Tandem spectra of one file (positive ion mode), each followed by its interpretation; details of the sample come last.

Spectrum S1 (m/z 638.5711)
255.2309 100 (C16H31O2+), 309.2775 92 (C20H37O2+), 283.2625 84 (C18H35O2+), 281.2464 66 (C18H33O2+), 638.5701 49 (C39H76NO5+ precursor), 284.2643 26, 256.2333 22, 311.2904 19, 282.2483 19, 310.2820 16, 252.2316 5 (C16H30NO+), 253.2140 4 (C16H29O2+), 254.2242 4
Interpretation: Likely formula C39H76NO5 ([M]+, ion C39H76NO5+). Estimated probability 0.76. RT 11.4 min.
Ranked candidates for C39H76NO5 [M]+: CCCCCCCCC=CCCCCCCCC(=O)OCC[N+](C)(CCO)CCOC(=O)CCCCCCCCCCCCC (in silico) (15%); not listed (85%)

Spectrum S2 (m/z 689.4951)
335.2173 100 (C18H32NaO4+), 391.2443 57, 687.4966 54
Interpretation: Ion formula probably C39H70NaO8+. Estimated probability 0.55. RT 11.5 min.

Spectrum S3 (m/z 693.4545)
693.4531 100 (C37H66NaO10+ precursor), 505.3459 33 (C28H50NaO6+ (C9H16O4 lost)), 311.2917 20 (C20H39O2+), 691.4364 12, 211.0918 11 (C9H16NaO4+), 506.3522 10, 227.1275 8, 437.2157 7 (C21H34NaO8+), 309.2777 6, 483.3646 6, 507.3605 3 (C28H52NaO6+ (C9H14O4 lost)), 312.2982 3, 209.0789 3, 438.2200 2, 297.2813 2 (C19H37O2+), 249.1072 2 (C12H18NaO4+), 283.2575 2
Interpretation: Ion formula probably C37H66NaO10+. RT 11.1 min.

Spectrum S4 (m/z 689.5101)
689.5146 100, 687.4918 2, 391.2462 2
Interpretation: Ion formula probably C38H74O8P+. This scan alone may not settle the call. RT 11.5 min.

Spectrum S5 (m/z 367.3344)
159.1147 100, 145.0995 82 (C11H13+), 157.0999 35 (C12H13+), 173.1308 33 (C13H17+ (C14H26 lost)), 117.0699 32 (C9H9+), 367.3324 31 (C27H43+ precursor), 133.0990 31, 137.1330 27 (C10H17+), 199.1460 26 (C15H19+ (C12H24 lost)), 119.0839 25 (C9H11+), 213.1615 24 (C16H21+ (C11H22 lost)), 143.0840 23 (C11H11+), 185.1344 23 (C14H17+ (C13H26 lost)), 187.1483 20 (C14H19+ (C13H24 lost)), 107.0850 19 (C8H11+), 131.0862 19 (C10H11+)
Interpretation: Ion formula probably C27H43+. Estimated probability 0.76. RT 10.8 min.

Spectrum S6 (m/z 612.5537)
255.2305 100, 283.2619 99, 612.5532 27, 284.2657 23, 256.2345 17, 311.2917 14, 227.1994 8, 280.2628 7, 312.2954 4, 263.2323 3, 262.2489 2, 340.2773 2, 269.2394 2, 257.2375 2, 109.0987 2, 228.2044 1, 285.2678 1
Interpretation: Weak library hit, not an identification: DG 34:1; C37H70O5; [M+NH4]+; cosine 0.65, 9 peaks. RT 11.3 min.

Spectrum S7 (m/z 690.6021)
309.2777 100 (C20H37O2+), 307.2620 84 (C20H35O2+), 690.6025 38 (C43H80NO5+ precursor), 310.2792 37, 308.2636 21, 311.2914 13 (C20H39O2+), 109.1017 6 (C8H13+), 339.3185 5, 305.2436 4, 95.0870 3
Interpretation: Likely formula C43H80NO5 ([M]+, ion C43H80NO5+). Estimated probability 0.75. RT 11.7 min.
Ranked candidates for C43H80NO5 [M]+: CCCCCC=CCC=CCCCCCCCC(=O)OCC[N+](C)(CCO)CCOC(=O)CCCCCCCC=CCCCCCCCC (34%); not listed (66%)

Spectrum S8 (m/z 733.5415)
733.5407 100 (C38H78NaO11+ precursor), 133.0847 1, 377.2365 1 (C22H33O5+), 731.4721 1
Interpretation: Tentatively CCCCCCCCCCCCCCCCCCOCCOCCOCCOCCOCCOCCOCCOCCOCCOCCO or a related isomer (C38H78O11, [M+Na]+). This ion alone may not settle the call. Estimated probability 0.51. RT 11.5 min.

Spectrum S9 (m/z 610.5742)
283.2619 100 (C18H35O2+), 255.2292 26 (C16H31O2+), 610.5759 22 (C38H76NO4+ precursor), 284.2661 19, 311.2935 16 (C20H39O2+), 312.2976 5, 607.5198 4, 285.2720 4, 256.2362 4
Interpretation: Ion formula probably C38H76NO4+. Estimated probability 0.82. RT 12.0 min.
Ranked candidates for C38H76NO4 [M]+: bis(2-hexadecanoyloxyethyl)-dimethylazanium, CCCCCCCCCCCCCCCC(=O)OCC[N+](C)(C)CCOC(=O)CCCCCCCCCCCCCCC (36%); not listed (64%)

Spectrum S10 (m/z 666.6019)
283.2617 100 (C18H35O2+), 309.2775 99 (C20H37O2+), 666.6006 34, 311.2920 27 (C20H39O2+), 284.2643 23, 310.2803 22, 312.2934 6, 281.2445 6 (C18H33O2+), 285.2688 2, 307.2580 1, 135.1153 1, 282.2495 1
Interpretation: Likely formula C41H80NO5 ([M]+, ion C41H80NO5+). Estimated probability 0.88. RT 11.8 min.
Ranked candidates for C41H80NO5 [M]+: CCCCCCCCC=CCCCCCCCC(=O)OCC[N+](C)(CCO)CCOC(=O)CCCCCCCCCCCCCCC (in silico) (20%); not listed (80%)

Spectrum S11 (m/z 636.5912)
283.2615 100 (C18H35O2+), 309.2755 29 (C20H37O2+), 311.2961 21 (C20H39O2+), 636.5851 15 (C40H78NO4+ precursor), 284.2661 13, 633.5416 9, 634.5414 9, 281.2449 7 (C18H33O2+), 310.2773 6, 255.2273 5
Interpretation: Likely formula C40H78NO4 ([M]+, ion C40H78NO4+). Class: Fatty Acyls. Estimated probability 0.86. RT 12.1 min.
Ranked candidates for C40H78NO4 [M]+: CCCCCCCCC=CCCCCCCCC(=O)OCC[N+](C)(C)CCOC(=O)CCCCCCCCCCCCCCC (in silico) (21%); not listed (79%)

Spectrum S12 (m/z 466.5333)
466.5340 100 (C32H68N+ precursor), 270.3141 7 (C18H40N+ (C14H28 lost)), 242.2795 5
Interpretation: Ion formula C32H68N+; adduct and structure open. Class: Organonitrogen compounds. This scan alone may not settle the call. Estimated probability 0.96. RT 11.4 min.
Ranked candidates for C32H68N [M]+: hexadecyl-dimethyl-tetradecylazanium, CCCCCCCCCCCCCCCC[N+](C)(C)CCCCCCCCCCCCCC (21%); hexadecan-2-yl-dimethyl-tetradecylazanium, CCCCCCCCCCCCCCC(C)[N+](C)(C)CCCCCCCCCCCCCC (7%); not listed (72%)

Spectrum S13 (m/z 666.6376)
311.2928 100 (C20H39O2+), 666.6397 25 (C42H84NO4+ precursor), 312.2983 18, 339.3263 6 (C22H43O2+), 309.2818 5 (C20H37O2+), 283.2593 5
Interpretation: Ion formula probably C42H84NO4+. Estimated probability 0.64. RT 10.5 min.
Ranked candidates for C42H84NO4 [M]+: dimethylbis[2-(octadecanoyloxy)ethyl]azanium, CCCCCCCCCCCCCCCCCC(=O)OCC[N+](C)(C)CCOC(=O)CCCCCCCCCCCCCCCCC (30%); not listed (70%)

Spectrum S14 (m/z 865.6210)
865.6245 100 (C44H90NaO14+ precursor), 133.0862 2 (C6H13O3+), 395.2238 2
Interpretation: Ion formula probably C44H90NaO14+. This ion alone may not settle the call. Estimated probability 0.72. RT 11.4 min.

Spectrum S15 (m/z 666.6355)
311.2924 100 (C20H39O2+), 312.2955 24, 666.6354 21 (C42H84NO4+ precursor), 283.2610 8 (C18H35O2+), 664.9307 7, 664.4280 6, 309.2755 5 (C20H37O2+), 313.3025 5, 339.3274 3, 664.5622 3, 598.8975 2
Interpretation: Ion formula probably C42H84NO4+. Estimated probability 0.64. RT 11.1 min.
Ranked candidates for C42H84NO4 [M]+: dimethylbis[2-(octadecanoyloxy)ethyl]azanium, CCCCCCCCCCCCCCCCCC(=O)OCC[N+](C)(C)CCOC(=O)CCCCCCCCCCCCCCCCC (30%); not listed (70%)

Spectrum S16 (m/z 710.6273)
311.2920 100 (C20H39O2+), 710.6285 46 (C43H84NO6+ precursor), 312.2954 27, 307.2617 24 (C20H35O2+), 325.2716 22 (C20H37O3+), 309.2770 18 (C20H37O2+), 263.2333 13, 708.6088 10, 323.2558 7 (C20H35O3+), 283.2630 6 (C18H35O2+), 308.2659 6, 245.2295 5, 313.2989 4, 708.9601 4, 264.2362 4, 708.4702 4, 326.2784 4, 707.6036 4, 151.1107 3
Interpretation: Ion formula probably C43H84NO6+. Estimated probability 0.51. RT 11.1 min.

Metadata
Species named by the depositors: Homo sapiens
MS platform: maXis
Material: child mattress dust
Health: no asthma
Project: Mattress Dust
Tags: asthma
